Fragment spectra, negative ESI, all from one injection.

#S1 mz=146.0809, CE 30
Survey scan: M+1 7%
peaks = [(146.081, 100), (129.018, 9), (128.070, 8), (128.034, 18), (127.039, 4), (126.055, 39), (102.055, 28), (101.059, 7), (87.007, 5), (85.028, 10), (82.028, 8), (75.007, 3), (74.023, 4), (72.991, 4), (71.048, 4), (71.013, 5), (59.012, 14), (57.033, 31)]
Ion formula C6H12NO3-; adduct and structure open. (p = 0.92). Observed at 112 s.
Peaks:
  m/z 57.033 C3H5O- (C3H7NO2 lost)
  m/z 59.012 C2H3O2- (C4H9NO lost)
  m/z 71.013 C3H3O2- (C3H9NO lost)
  m/z 71.048 C4H7O- (C2H5NO2 lost)
  m/z 72.991 C2HO3- (C4H11N lost)
  m/z 74.023 C2H4NO2- (C4H8O lost)
  m/z 75.007 C2H3O3- (C4H9N lost)
  m/z 82.028 C4H4NO- (C2H8O2 lost)
  m/z 85.028 C4H5O2- (C2H7NO lost)
  m/z 87.007 C3H3O3- (C3H9N lost)
  m/z 101.059 C5H9O2- (CH3NO lost)
  m/z 102.055 C4H8NO2- (C2H4O lost)
  m/z 128.070 C6H10NO2- (H2O lost)
  m/z 146.081 precursor

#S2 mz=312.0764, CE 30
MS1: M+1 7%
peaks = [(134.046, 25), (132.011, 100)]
Precursor loses C6H12O6 to 132.011. Formula: undetermined. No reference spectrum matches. Observed at 111 s.

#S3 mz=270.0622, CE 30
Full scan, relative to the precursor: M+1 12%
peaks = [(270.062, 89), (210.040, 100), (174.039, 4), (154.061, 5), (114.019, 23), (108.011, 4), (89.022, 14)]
Precursor loses C2H4O2 to 210.040. By mass alone: 114.019 C4H4NO3-, 89.022 C3H5O3-. Formula: undetermined. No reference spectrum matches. Observed at 111 s.

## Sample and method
Source: Mus musculus
Instrument: Thermo Q Exactive Orbitrap
Method: negative mode
Strain: C57BL/6
Treatment: unilateral ischemia-reperfusion (UIR)
Time: day 21 after surgery
Material: kidney
Data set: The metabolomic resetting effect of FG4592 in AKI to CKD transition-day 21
